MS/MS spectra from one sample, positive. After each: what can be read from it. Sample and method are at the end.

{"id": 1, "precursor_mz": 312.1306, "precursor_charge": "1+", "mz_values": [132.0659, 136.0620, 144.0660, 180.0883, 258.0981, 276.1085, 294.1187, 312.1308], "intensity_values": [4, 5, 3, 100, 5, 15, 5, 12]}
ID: Tentative composition C12H18N5O5+. Observed at 0.4 min.
Peaks:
- 136.0620: C5H6N5+
- 180.0883: C7H10N5O+
- 258.0981: C12H12N5O2+ (3 H2O lost)
- 276.1085: C12H14N5O3+ (2 H2O lost)
- 312.1308: precursor

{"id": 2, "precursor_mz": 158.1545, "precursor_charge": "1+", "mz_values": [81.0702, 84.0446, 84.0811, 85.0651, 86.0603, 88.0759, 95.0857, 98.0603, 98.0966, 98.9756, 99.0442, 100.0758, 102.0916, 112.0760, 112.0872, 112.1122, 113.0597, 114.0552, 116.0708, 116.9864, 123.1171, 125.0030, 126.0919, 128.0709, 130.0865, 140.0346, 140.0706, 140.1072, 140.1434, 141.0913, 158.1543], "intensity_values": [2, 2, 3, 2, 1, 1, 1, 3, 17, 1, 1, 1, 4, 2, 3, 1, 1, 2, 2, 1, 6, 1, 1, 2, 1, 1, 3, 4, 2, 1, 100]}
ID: Tentative composition C9H20NO+. Observed at 0.4 min.
Peaks:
- 81.0702: C6H9+ (C3H11NO lost)
- 84.0811: C5H10N+ (C4H10O lost)
- 85.0651: C5H9O+ (C4H11N lost)
- 86.0603: C4H8NO+ (C5H12 lost)
- 88.0759: C4H10NO+ (C5H10 lost)
- 95.0857: C7H11+ (C2H9NO lost)
- 98.0966: C6H12N+ (C3H8O lost)
- 100.0758: C5H10NO+ (C4H10 lost)
- 102.0916: C5H12NO+ (C4H8 lost)
- 112.1122: C7H14N+ (C2H6O lost)
- 123.1171: C9H15+ (H2O + NH3 lost)
- 140.1434: C9H18N+ (H2O lost)
- 158.1543: precursor

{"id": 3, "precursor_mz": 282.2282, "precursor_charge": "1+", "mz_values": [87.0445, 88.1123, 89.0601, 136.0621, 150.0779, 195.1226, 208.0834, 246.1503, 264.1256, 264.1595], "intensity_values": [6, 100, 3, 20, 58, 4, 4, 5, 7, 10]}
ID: Small ions: 88.1123 C5H14N+. Observed at 0.5 min.

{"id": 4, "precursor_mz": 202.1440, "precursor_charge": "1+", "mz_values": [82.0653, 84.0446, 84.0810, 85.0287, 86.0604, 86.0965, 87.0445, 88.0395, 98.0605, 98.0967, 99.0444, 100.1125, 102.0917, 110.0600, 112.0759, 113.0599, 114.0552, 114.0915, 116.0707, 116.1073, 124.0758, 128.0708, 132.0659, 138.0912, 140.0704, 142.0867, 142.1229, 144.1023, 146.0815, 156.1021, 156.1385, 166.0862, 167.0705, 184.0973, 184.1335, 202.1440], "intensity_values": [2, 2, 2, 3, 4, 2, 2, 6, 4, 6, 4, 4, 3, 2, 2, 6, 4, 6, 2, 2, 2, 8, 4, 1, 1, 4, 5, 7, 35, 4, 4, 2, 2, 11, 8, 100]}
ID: Ion C10H20NO3+, likely [M+H]+ of C10H19NO3; structure open. Observed at 0.5 min.
Peaks:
- 82.0653: C5H8N+
- 84.0446: C4H6NO+
- 84.0810: C5H10N+
- 85.0287: C4H5O2+
- 86.0604: C4H8NO+
- 86.0965: C5H12N+
- 87.0445: C4H7O2+
- 88.0395: C3H6NO2+
- 98.0605: C5H8NO+
- 98.0967: C6H12N+
- 99.0444: C5H7O2+
- 100.1125: C6H14N+
- 102.0917: C5H12NO+
- 110.0600: C6H8NO+ (C4H12O2 lost)
- 112.0759: C6H10NO+ (C4H10O2 lost)
- 113.0599: C6H9O2+ (C4H11NO lost)
- 114.0552: C5H8NO2+ (C5H12O lost)
- 114.0915: C6H12NO+ (C4H8O2 lost)
- 116.0707: C5H10NO2+ (C5H10O lost)
- 116.1073: C6H14NO+ (C4H6O2 lost)
- 124.0758: C7H10NO+ (C3H10O2 lost)
- 128.0708: C6H10NO2+ (C4H10O lost)
- 132.0659: C5H10NO3+ (C5H10 lost)
- 138.0912: C8H12NO+ (C2H8O2 lost)
- 142.0867: C7H12NO2+ (C3H8O lost)
- 142.1229: C8H16NO+ (C2H4O2 lost)
- 144.1023: C7H14NO2+ (C3H6O lost)
- 146.0815: C6H12NO3+ (C4H8 lost)
- 156.1021: C8H14NO2+ (C2H6O lost)
- 156.1385: C9H18NO+ (CH2O2 lost)
- 184.1335: C10H18NO2+ (H2O lost)
- 202.1440: precursor

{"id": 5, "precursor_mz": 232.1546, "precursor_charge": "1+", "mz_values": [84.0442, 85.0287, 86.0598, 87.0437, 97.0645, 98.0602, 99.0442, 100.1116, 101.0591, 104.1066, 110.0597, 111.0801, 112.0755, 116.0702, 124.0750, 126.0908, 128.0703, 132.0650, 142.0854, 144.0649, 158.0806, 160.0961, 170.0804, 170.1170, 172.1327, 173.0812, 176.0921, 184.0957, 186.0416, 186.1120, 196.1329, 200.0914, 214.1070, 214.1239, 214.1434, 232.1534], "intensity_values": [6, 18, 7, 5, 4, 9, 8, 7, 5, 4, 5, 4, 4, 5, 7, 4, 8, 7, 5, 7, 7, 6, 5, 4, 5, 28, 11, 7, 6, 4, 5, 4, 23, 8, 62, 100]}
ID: Precursor loses H2O to 214.1434, C4H8 to 176.0921, C3H9N to 173.0812, C5H8O4 to 100.1116. Small ions: 132.0650 C5H10NO3+, 116.0702 C5H10NO2+, 104.1066 C5H14NO+, 100.1116 C6H14N+, 87.0437 C4H7O2+, 86.0598 C4H8NO+, 85.0287 C4H5O2+, 84.0442 C4H6NO+. Observed at 0.5 min.

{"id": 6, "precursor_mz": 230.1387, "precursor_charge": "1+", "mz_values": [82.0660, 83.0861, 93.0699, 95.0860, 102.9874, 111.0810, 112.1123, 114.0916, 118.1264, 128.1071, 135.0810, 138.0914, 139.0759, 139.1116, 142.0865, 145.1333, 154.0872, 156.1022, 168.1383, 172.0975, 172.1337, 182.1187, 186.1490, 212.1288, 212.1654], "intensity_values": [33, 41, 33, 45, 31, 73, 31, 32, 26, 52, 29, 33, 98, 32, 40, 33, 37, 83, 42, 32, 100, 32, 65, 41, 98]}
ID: Tentative composition C11H20NO4+. Observed at 1.9 min.
Peaks:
- 82.0660: C5H8N+
- 83.0861: C6H11+
- 93.0699: C7H9+
- 95.0860: C7H11+
- 111.0810: C7H11O+
- 112.1123: C7H14N+
- 114.0916: C6H12NO+
- 128.1071: C7H14NO+
- 138.0914: C8H12NO+ (C3H8O3 lost)
- 139.0759: C8H11O2+ (C3H9NO2 lost)
- 139.1116: C9H15O+ (C2H5NO3 lost)
- 142.0865: C7H12NO2+ (C4H8O2 lost)
- 154.0872: C8H12NO2+ (C3H8O2 lost)
- 156.1022: C8H14NO2+ (C3H6O2 lost)
- 168.1383: C10H18NO+ (CH2O3 lost)
- 172.0975: C8H14NO3+ (C3H6O lost)
- 172.1337: C9H18NO2+ (C2H2O2 lost)
- 182.1187: C10H16NO2+ (CH4O2 lost)
- 186.1490: C10H20NO2+ (CO2 lost)
- 212.1288: C11H18NO3+ (H2O lost)

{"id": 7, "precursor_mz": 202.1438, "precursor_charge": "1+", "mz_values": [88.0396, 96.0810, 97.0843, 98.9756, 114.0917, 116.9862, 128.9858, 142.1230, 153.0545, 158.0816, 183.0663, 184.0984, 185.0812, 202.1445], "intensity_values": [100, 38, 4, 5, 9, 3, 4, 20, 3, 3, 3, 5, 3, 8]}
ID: Ion C10H20NO3+, likely [M+H]+ of C10H19NO3; structure open. Observed at 2.0 min.
Chance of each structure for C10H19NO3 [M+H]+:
- CCC=CCCCNC(CO)C(=O)O (0.17)
- not listed (0.83)
Peaks:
- 88.0396: C3H6NO2+
- 96.0810: C6H10N+
- 114.0917: C6H12NO+ (C4H8O2 lost)
- 142.1230: C8H16NO+ (C2H4O2 lost)
- 202.1445: precursor

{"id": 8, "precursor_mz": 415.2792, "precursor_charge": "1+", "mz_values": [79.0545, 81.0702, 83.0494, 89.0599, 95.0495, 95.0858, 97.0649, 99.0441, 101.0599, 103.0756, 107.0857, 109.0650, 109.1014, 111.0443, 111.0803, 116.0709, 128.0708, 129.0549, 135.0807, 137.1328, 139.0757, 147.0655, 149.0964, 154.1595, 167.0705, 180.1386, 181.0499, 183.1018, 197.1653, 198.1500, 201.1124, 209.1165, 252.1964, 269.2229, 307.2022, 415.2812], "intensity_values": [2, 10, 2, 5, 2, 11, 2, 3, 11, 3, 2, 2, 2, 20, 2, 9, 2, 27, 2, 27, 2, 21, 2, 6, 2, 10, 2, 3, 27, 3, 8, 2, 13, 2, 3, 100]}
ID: Small ions: 154.1595 C10H20N+, 149.0964 C10H13O+, 137.1328 C10H17+, 129.0549 C6H9O3+, 116.0709 C5H10NO2+, 111.0443 C6H7O2+, 109.1014 C8H13+, 109.0650 C7H9O+, 107.0857 C8H11+, 101.0599 C5H9O2+, 95.0858 C7H11+, 95.0495 C6H7O+, 89.0599 C4H9O2+, 83.0494 C5H7O+, 81.0702 C6H9+, 79.0545 C6H7+. Commonly read as 89.0599 (polyethylene glycol unit), though other structures fit. Observed at 3.5 min.

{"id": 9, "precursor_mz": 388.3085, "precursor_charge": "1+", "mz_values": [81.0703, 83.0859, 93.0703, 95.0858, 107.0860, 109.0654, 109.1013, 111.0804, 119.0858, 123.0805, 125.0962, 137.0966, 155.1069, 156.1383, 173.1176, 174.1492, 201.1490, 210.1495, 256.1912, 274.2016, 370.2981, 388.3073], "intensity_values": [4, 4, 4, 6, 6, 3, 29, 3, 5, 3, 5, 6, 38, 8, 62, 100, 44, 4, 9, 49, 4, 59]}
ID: Candidate ion formulas, none certain: C21H42NO5+ (score 0.78, explains 97%). If right, neutral C21H41NO5, [M+H]+. If C21H42NO5+: fragments: 274.2016 C14H28NO4+, 256.1912 C14H26NO3+, 210.1495 C12H20NO2+, 201.1490 C11H21O3+, 174.1492 C9H20NO2+, 173.1176 C9H17O3+, 156.1383 C9H18NO+, 155.1069 C9H15O2+, 137.0966 C9H13O+, 119.0858 C9H11+, 109.1013 C8H13+, 107.0860 C8H11+, 95.0858 C7H11+, 93.0703 C7H9+, 83.0859 C6H11+, 81.0703 C6H9+. Observed at 4.4 min.

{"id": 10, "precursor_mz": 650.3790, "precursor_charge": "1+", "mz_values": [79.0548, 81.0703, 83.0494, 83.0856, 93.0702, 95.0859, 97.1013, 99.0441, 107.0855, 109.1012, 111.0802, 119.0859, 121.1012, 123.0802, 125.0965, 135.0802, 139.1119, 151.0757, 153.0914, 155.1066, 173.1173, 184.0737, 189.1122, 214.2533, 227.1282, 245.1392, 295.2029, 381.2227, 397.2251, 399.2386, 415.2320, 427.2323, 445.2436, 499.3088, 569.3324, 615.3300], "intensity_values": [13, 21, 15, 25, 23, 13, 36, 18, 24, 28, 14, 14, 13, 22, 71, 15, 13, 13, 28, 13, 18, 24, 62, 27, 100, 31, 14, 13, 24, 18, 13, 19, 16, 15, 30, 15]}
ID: Tentative composition C31H56NO13+. Observed at 5.0 min.
Peaks:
- 79.0548: C6H7+
- 81.0703: C6H9+
- 83.0494: C5H7O+
- 83.0856: C6H11+
- 93.0702: C7H9+
- 95.0859: C7H11+
- 97.1013: C7H13+
- 99.0441: C5H7O2+
- 107.0855: C8H11+
- 109.1012: C8H13+
- 111.0802: C7H11O+
- 119.0859: C9H11+
- 139.1119: C9H15O+
- 151.0757: C9H11O2+
- 153.0914: C9H13O2+
- 155.1066: C9H15O2+
- 173.1173: C9H17O3+
- 184.0737: C9H12O4+•
- 189.1122: C9H17O4+
- 214.2533: C14H32N+
- 227.1282: C12H19O4+
- 245.1392: C12H21O5+
- 397.2251: C21H33O7+
- 399.2386: C21H35O7+
- 415.2320: C21H35O8+
- 427.2323: C22H35O8+
- 445.2436: C22H37O9+
- 499.3088: C30H43O6+
- 569.3324: C30H49O10+ (CH7NO3 lost)

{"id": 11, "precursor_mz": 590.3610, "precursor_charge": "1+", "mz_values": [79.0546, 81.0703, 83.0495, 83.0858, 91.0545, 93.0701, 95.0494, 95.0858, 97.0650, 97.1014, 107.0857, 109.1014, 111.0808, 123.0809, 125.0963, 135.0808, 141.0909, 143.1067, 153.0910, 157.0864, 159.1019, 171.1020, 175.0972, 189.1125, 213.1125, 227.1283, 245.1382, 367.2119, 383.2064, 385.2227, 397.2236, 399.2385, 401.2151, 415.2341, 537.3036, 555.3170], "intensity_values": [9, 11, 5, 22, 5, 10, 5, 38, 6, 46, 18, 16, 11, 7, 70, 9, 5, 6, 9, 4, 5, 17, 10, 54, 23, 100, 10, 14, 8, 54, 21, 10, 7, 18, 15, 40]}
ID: Small ions: 111.0808 C7H11O+, 109.1014 C8H13+, 107.0857 C8H11+, 97.1014 C7H13+, 97.0650 C6H9O+, 95.0858 C7H11+, 95.0494 C6H7O+, 93.0701 C7H9+, 83.0858 C6H11+, 83.0495 C5H7O+, 81.0703 C6H9+, 79.0546 C6H7+. Observed at 5.3 min.

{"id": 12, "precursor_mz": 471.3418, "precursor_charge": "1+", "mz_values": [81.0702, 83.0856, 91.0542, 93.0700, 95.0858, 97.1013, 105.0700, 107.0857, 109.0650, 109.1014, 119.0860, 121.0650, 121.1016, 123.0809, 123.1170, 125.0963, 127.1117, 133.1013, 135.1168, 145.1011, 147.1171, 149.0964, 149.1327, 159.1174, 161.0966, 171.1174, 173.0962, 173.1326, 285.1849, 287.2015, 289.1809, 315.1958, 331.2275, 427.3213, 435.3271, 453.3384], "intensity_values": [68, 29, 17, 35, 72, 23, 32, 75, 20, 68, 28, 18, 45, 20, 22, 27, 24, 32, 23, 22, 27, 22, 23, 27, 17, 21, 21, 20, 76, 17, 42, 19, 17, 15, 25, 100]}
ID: Small ions: 173.1326 C13H17+, 171.1174 C13H15+, 159.1174 C12H15+, 149.1327 C11H17+, 149.0964 C10H13O+, 147.1171 C11H15+, 145.1011 C11H13+, 135.1168 C10H15+, 133.1013 C10H13+, 123.1170 C9H15+, 121.0650 C8H9O+, 119.0860 C9H11+, 109.1014 C8H13+, 107.0857 C8H11+, 105.0700 C8H9+, 97.1013 C7H13+, 95.0858 C7H11+, 93.0700 C7H9+, 91.0542 C7H7+, 83.0856 C6H11+, 81.0702 C6H9+. Commonly read as 91.0542 (benzyl or tropylium), though other structures fit. Observed at 5.9 min.

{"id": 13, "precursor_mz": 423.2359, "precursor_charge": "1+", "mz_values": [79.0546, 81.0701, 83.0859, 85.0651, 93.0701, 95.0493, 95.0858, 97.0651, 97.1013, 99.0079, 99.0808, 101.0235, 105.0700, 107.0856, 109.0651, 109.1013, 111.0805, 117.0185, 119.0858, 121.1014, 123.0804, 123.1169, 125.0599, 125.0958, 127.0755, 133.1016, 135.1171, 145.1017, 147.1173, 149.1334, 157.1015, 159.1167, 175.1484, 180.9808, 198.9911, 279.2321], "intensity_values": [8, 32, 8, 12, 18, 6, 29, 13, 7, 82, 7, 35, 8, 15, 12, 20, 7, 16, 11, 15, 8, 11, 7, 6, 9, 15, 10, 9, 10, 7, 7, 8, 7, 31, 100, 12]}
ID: Small ions: 159.1167 C12H15+, 157.1015 C12H13+, 149.1334 C11H17+, 147.1173 C11H15+, 145.1017 C11H13+, 135.1171 C10H15+, 133.1016 C10H13+, 123.1169 C9H15+, 119.0858 C9H11+, 109.1013 C8H13+, 109.0651 C7H9O+, 107.0856 C8H11+, 105.0700 C8H9+, 101.0235 C4H5O3+, 99.0808 C6H11O+, 99.0079 C4H3O3+, 97.1013 C7H13+, 97.0651 C6H9O+, 95.0858 C7H11+, 95.0493 C6H7O+, 93.0701 C7H9+, 85.0651 C5H9O+, 83.0859 C6H11+, 81.0701 C6H9+, 79.0546 C6H7+. Observed at 6.0 min.

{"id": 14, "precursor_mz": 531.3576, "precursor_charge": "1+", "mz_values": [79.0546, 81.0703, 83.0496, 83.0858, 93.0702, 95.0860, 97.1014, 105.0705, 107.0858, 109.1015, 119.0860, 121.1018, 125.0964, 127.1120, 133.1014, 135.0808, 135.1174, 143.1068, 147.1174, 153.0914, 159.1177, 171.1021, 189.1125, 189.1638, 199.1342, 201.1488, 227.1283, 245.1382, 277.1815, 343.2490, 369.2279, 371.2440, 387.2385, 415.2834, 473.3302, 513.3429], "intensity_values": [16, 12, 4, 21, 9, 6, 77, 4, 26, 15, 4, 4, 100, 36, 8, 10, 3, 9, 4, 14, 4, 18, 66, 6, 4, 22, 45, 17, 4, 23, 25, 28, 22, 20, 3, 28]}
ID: Small ions: 171.1021 C9H15O3+, 133.1014 C10H13+, 109.1015 C8H13+, 107.0858 C8H11+, 97.1014 C7H13+, 95.0860 C7H11+, 93.0702 C7H9+, 83.0858 C6H11+, 81.0703 C6H9+, 79.0546 C6H7+. Observed at 6.3 min.

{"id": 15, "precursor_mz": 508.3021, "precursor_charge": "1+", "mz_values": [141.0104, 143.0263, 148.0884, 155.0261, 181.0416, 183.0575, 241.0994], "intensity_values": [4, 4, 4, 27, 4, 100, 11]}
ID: Candidate ion formulas, none certain: C24H47NO8P+ (score 0.11, explains 97%). Observed at 6.4 min.

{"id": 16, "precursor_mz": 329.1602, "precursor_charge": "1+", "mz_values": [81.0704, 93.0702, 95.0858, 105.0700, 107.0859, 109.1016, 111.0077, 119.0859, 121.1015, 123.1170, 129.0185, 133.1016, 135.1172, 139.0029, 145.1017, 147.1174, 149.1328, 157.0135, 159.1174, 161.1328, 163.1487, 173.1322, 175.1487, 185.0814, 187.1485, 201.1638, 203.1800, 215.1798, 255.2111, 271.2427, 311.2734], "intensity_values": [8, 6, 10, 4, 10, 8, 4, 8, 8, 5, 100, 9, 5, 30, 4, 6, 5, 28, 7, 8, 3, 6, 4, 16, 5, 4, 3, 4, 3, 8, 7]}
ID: Ion C16H25O7+, likely [M+H]+ of C16H24O7; structure open. Observed at 6.8 min.
Peaks:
- 81.0704: C6H9+
- 93.0702: C7H9+
- 95.0858: C7H11+
- 107.0859: C8H11+
- 109.1016: C8H13+
- 111.0077: C5H3O3+
- 119.0859: C9H11+
- 123.1170: C9H15+
- 129.0185: C5H5O4+
- 133.1016: C10H13+
- 135.1172: C10H15+
- 145.1017: C11H13+
- 147.1174: C11H15+
- 149.1328: C11H17+
- 157.0135: C6H5O5+
- 159.1174: C12H15+
- 161.1328: C12H17+
- 173.1322: C13H17+
- 185.0814: C9H13O4+
- 187.1485: C14H19+

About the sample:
Species named by the depositors: Homo sapiens
Acquired on: Q Exactive
Study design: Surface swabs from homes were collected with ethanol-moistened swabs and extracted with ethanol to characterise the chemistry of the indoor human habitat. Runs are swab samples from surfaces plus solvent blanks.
Extract: ethanol
Setting: house
Material: surface swab
Study: Homechem LCMS data
Accession: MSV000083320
